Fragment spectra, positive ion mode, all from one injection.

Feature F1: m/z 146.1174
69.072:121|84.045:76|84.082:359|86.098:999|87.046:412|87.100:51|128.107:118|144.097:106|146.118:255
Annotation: Ion formula C7H16NO2+; adduct and structure open. This scan alone may not settle the call. RT = 0.3 min

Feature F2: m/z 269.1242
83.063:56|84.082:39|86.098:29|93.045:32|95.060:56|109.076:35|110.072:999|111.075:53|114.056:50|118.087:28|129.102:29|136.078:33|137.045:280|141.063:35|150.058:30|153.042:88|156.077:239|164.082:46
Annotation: Tentatively N-Acetyl-L-carnosine, CC(=O)NCCC(=O)NC(Cc1cnc[nH]1)C(=O)O or a related isomer (C11H16N4O4, [M+H]+). Likely class: Peptidomimetics. RT = 0.3 min.
Candidates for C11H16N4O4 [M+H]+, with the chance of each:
  N-Acetyl-L-carnosine, CC(=O)NCCC(=O)NC(Cc1cnc[nH]1)C(=O)O (44%)
  something else (56%)
Annotated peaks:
  164.082 C8H10N3O+
  156.077 C6H10N3O2+
  153.042 C5H5N4O2+
  137.045 C5H5N4O+
  110.072 C5H8N3+
  95.060 C5H7N2+

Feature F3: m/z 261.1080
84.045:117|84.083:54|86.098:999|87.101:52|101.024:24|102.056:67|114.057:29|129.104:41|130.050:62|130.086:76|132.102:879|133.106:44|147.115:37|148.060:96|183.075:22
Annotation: Best ion formula, uncertain: C10H17N2O6+. The call may need more than this one scan. RT = 0.4 min.
Annotated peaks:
  132.102 C6H14NO2+
  130.086 C6H12NO2+
  130.050 C5H8NO3+
  102.056 C4H8NO2+
  86.098 C5H12N+
  84.045 C4H6NO+

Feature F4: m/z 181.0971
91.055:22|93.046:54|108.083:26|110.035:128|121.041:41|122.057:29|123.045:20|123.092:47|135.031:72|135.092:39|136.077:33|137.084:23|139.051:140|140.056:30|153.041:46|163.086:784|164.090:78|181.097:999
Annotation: Ion formula C9H13N2O2+; adduct and structure open. This scan alone may not settle the call. RT = 0.4 min.
Annotated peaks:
  181.097 C9H13N2O2+ (precursor)
  163.086 C9H11N2O+ (H2O lost)
  139.051 C6H7N2O2+ (C3H6 lost)
  136.077 C8H10NO+ (CH3NO lost)
  135.092 C8H11N2+ (CH2O2 lost)
  123.092 C7H11N2+ (C2H2O2 lost)
  121.041 C6H5N2O+ (C3H8O lost)

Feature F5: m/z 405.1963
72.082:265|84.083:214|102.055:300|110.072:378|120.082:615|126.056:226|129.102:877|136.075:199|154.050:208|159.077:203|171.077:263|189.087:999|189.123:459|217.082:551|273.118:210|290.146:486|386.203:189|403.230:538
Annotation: Low-mass fragments fit 171.077 C7H11N2O3+, 159.077 C6H11N2O3+, 126.056 C6H8NO2+, 120.082 C8H10N+, 102.055 C4H8NO2+. Often a marker: 120.082 (phenylalanine immonium); isomers are possible. RT = 0.4 min

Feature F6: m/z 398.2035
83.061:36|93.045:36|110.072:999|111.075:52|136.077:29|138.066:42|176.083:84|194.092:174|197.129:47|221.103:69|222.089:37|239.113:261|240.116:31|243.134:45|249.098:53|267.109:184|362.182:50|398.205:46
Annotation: Tentatively CC(C)CC(NC(=O)C(CCC(=O)O)NC(=O)C(N)Cc1cnc[nH]1)C(=O)O or a related isomer (C17H27N5O6, [M+H]+). Likely class: Polypeptides. RT = 0.4 min.
Annotated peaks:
  398.205 C17H28N5O6+ (precursor)
  362.182 C17H24N5O4+ (2 H2O lost)
  267.109 C11H15N4O4+
  249.098 C11H13N4O3+
  243.134 C11H19N2O4+
  221.103 C9H17O6+
  197.129 C10H17N2O2+
  194.092 C9H12N3O2+
  176.083 C9H10N3O+
  138.066 C6H8N3O+
  110.072 C5H8N3+

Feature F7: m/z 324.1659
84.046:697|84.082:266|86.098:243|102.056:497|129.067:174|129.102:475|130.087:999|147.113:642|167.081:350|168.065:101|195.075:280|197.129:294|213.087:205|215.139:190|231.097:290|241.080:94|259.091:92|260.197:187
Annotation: Low-mass fragments fit 147.113 C6H15N2O2+, 130.087 C6H12NO2+, 102.056 C4H8NO2+. RT = 0.5 min

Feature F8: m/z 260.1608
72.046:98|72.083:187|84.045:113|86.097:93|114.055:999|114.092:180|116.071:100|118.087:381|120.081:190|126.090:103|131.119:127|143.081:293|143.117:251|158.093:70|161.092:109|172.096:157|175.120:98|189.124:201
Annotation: Best ion formula, uncertain: C11H22N3O4+. RT = 0.5 min.
Candidates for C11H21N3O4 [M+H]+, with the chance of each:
  Ala-Ala-Val, CC(N)C(=O)NC(C)C(=O)NC(C(=O)O)C(C)C (6%)
  CCCC(NC(=O)C(C)NC(=O)CNC)C(=O)O (4%)
  something else (90%)
Annotated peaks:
  189.124 C8H17N2O3+ (C3H5NO lost)
  161.092 C6H13N2O3+ (C5H9NO lost)
  158.093 C6H12N3O2+
  131.119 C6H15N2O+
  120.081 C8H10N+
  118.087 C5H12NO2+
  116.071 C5H10NO2+
  114.092 C6H12NO+
  114.055 C5H8NO2+
  86.097 C5H12N+
  84.045 C4H6NO+

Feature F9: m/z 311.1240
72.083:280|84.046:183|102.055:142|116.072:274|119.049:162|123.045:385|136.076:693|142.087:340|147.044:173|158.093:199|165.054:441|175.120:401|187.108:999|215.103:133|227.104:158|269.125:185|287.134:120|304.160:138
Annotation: Tentatively Glutamyltyrosine, NC(CCC(=O)NC(Cc1ccc(O)cc1)C(=O)O)C(=O)O or a related isomer (C14H18N2O6, [M+H]+). Likely class: Carboxylic acids and derivatives. RT = 0.6 min.
Candidates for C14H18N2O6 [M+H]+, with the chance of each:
  Glutamyltyrosine, NC(CCC(=O)NC(Cc1ccc(O)cc1)C(=O)O)C(=O)O (45%)
  alpha-Glutamyl-Tyrosine, NC(CCC(=O)O)C(=O)NC(Cc1ccc(O)cc1)C(=O)O (7%)
  tyrosylglutamic acid, NC(Cc1ccc(O)cc1)C(=O)NC(CCC(=O)O)C(=O)O (5%)
  something else (43%)
Annotated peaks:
  227.104 C10H15N2O4+ (C4H4O2 lost)
  215.103 C9H15N2O4+ (C5H4O2 lost)
  187.108 C8H15N2O3+
  165.054 C9H9O3+
  147.044 C9H7O2+
  142.087 C7H12NO2+
  136.076 C8H10NO+
  123.045 C7H7O2+
  119.049 C8H7O+
  116.072 C5H10NO2+
  102.055 C4H8NO2+

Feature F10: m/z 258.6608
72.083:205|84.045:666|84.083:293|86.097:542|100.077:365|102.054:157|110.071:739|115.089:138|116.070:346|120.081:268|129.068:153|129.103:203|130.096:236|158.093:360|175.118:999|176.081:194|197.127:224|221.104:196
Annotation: No confident match or formula. RT = 0.6 min

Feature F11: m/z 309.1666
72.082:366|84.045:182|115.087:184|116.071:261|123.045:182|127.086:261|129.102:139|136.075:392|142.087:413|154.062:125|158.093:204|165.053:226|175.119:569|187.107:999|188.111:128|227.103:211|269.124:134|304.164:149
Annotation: Low-mass fragments fit 158.093 C6H12N3O2+, 142.087 C7H12NO2+, 116.071 C5H10NO2+, 115.087 C5H11N2O+, 84.045 C4H6NO+. Often a marker: 84.045 (glutamate or glutamine fragment); isomers are possible. RT = 0.6 min

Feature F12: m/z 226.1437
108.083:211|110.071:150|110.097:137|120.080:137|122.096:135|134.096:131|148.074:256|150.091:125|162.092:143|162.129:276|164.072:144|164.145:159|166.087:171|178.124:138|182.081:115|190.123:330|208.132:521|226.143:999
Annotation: Ion formula C12H20NO3+; adduct and structure open. RT = 0.6 min.
Annotated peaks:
  226.143 C12H20NO3+ (precursor)
  190.123 C12H16NO+ (2 H2O lost)
  182.081 C9H12NO3+ (C3H8 lost)
  178.124 C11H16NO+ (CH4O2 lost)
  166.087 C9H12NO2+ (C3H8O lost)
  164.145 C11H18N+ (CH2O3 lost)
  162.129 C11H16N+ (CH2O2 + H2O lost)
  162.092 C10H12NO+ (C2H8O2 lost)
  150.091 C9H12NO+ (C3H8O2 lost)
  134.096 C9H12N+ (C3H8O3 lost)
  122.096 C8H12N+
  110.097 C7H12N+

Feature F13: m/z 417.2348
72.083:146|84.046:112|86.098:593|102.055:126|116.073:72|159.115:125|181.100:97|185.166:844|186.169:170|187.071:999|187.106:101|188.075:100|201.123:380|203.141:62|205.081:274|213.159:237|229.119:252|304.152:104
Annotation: Likely formula C18H32N4O7 ([M+H]+, ion C18H33N4O7+). Likely class: Polypeptides. RT = 0.6 min.
Annotated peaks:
  229.119 C10H17N2O4+
  201.123 C9H17N2O3+
  187.071 C7H11N2O4+
  185.166 C10H21N2O+
  102.055 C4H8NO2+
  84.046 C4H6NO+

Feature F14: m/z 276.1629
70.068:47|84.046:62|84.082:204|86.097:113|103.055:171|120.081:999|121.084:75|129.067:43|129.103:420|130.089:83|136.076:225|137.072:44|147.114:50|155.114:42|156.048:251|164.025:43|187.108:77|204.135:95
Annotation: Not annotated. RT = 0.6 min

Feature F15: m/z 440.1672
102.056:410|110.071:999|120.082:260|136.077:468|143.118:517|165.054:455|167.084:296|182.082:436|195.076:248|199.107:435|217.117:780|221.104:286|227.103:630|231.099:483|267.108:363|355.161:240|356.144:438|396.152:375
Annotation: Best ion formula, uncertain: C19H26N3O9+. RT = 0.6 min.
Candidates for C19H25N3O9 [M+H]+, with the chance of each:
  Glu-Glu-Tyr, NC(CCC(=O)O)C(=O)NC(CCC(=O)O)C(=O)NC(Cc1ccc(O)cc1)C(=O)O (14%)
  Glu-Tyr-Glu, NC(CCC(=O)O)C(=O)NC(Cc1ccc(O)cc1)C(=O)NC(CCC(=O)O)C(=O)O (6%)
  Tyr-Glu-Glu, NC(Cc1ccc(O)cc1)C(=O)NC(CCC(=O)O)C(=O)NC(CCC(=O)O)C(=O)O (4%)
  something else (76%)
Annotated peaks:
  396.152 C18H24N2O8+•
  267.108 C10H19O8+
  231.099 C9H15N2O5+
  227.103 C10H15N2O4+
  221.104 C12H15NO3+•
  195.076 C9H11N2O3+
  182.082 C9H12NO3+
  165.054 C9H9O3+
  143.118 C7H15N2O+
  110.071 C5H8N3+

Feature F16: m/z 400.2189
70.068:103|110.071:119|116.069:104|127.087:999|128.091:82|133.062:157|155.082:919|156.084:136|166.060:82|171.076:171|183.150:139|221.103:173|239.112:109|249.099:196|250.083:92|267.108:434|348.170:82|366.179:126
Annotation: Likely formula C17H29N5O6 ([M+H]+, ion C17H30N5O6+). Likely class: Polypeptides. This scan alone may not settle the call. RT = 0.6 min.
Annotated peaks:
  366.179 C16H24N5O5+ (CH6O lost)
  221.103 C9H17O6+
  183.150 C10H19N2O+
  171.076 C7H11N2O3+
  155.082 C7H11N2O2+
  133.062 C4H9N2O3+
  127.087 C6H11N2O+
  110.071 C5H8N3+

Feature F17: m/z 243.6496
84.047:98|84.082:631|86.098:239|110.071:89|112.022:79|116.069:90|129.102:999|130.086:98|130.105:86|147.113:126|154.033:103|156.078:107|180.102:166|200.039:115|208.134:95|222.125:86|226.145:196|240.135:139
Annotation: Not annotated. RT = 0.6 min

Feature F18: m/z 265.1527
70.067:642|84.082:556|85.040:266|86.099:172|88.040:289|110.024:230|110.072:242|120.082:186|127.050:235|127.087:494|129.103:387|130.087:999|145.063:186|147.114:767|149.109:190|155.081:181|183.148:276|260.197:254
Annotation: Low-mass fragments fit 147.114 C6H15N2O2+, 130.087 C6H12NO2+, 127.087 C6H11N2O+, 127.050 C5H7N2O2+, 85.040 C3H5N2O+. RT = 0.6 min

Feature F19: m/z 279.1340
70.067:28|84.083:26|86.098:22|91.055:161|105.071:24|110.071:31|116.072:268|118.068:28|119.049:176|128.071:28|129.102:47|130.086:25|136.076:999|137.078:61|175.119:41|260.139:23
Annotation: Tentatively tyrosyl-proline, NC(Cc1ccc(O)cc1)C(=O)N1CCCC1C(=O)O or a related isomer (C14H18N2O4, [M+H]+). Likely class: Carboxylic acids and derivatives. This scan alone may not settle the call. RT = 0.7 min.
Candidates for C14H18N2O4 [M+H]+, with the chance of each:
  tyrosyl-proline, NC(Cc1ccc(O)cc1)C(=O)N1CCCC1C(=O)O (62%)
  NC(Cc1ccccc1)C(=O)N1CC(O)CC1C(=O)O (4%)
  something else (34%)
Annotated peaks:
  136.076 C8H10NO+
  119.049 C8H7O+
  91.055 C7H7+

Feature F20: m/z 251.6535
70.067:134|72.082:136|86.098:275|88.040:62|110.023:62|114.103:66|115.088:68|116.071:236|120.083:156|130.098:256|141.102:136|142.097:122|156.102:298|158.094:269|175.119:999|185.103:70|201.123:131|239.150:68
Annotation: Unassigned. RT = 0.7 min

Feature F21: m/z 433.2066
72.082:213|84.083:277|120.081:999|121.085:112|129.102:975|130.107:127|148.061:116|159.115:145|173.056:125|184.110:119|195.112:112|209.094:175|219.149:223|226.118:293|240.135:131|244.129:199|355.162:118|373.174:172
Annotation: Low-mass fragments fit 173.056 C6H9N2O4+, 148.061 C5H10NO4+, 120.081 C8H10N+. Often a marker: 120.081 (phenylalanine immonium); isomers are possible. RT = 0.7 min

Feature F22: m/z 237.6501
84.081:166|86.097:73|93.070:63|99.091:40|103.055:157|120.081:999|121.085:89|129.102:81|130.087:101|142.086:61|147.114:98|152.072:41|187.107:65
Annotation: No confident match or formula. RT = 0.7 min

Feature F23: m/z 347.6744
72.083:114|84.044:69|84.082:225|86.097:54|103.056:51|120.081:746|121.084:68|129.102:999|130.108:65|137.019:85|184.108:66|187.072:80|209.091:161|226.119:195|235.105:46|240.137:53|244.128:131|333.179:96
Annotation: Low-mass fragments fit 120.081 C8H10N+, 86.097 C5H12N+, 84.044 C4H6NO+. Often a marker: 120.081 (phenylalanine immonium); isomers are possible. RT = 0.8 min

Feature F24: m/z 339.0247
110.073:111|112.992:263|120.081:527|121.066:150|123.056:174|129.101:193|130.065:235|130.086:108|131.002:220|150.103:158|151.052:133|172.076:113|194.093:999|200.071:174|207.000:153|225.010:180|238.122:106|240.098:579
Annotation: Low-mass fragments fit 130.065 C9H8N+, 123.056 C6H7N2O+, 121.066 C8H9O+, 120.081 C8H10N+. Often a marker: 130.065 (indole methylene), 120.081 (phenylalanine immonium); isomers are possible. RT = 0.8 min

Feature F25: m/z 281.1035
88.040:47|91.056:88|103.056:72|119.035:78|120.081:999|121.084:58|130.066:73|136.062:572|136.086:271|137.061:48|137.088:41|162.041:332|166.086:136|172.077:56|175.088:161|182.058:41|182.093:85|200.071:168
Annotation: Low-mass fragments fit 136.062 C5H6N5+, 120.081 C8H10N+, 119.035 C5H3N4+. Often a marker: 136.062 (protonated adenine), 120.081 (phenylalanine immonium); isomers are possible. RT = 1.0 min

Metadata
Source given for the study: food metagenome
Instrument: maXis
Preparation in this study: Ethanol extraction of food and beverage samples; C18 reversed-phase UHPLC; Bruker maXis Impact Q-TOF; positive polarity LC-MS/MS with ramped collision energies.
Method: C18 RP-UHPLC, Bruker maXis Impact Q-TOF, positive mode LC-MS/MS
Material: food and beverage
Extract: ethanol
Project: Global Foodomics dataset 3500
Accession: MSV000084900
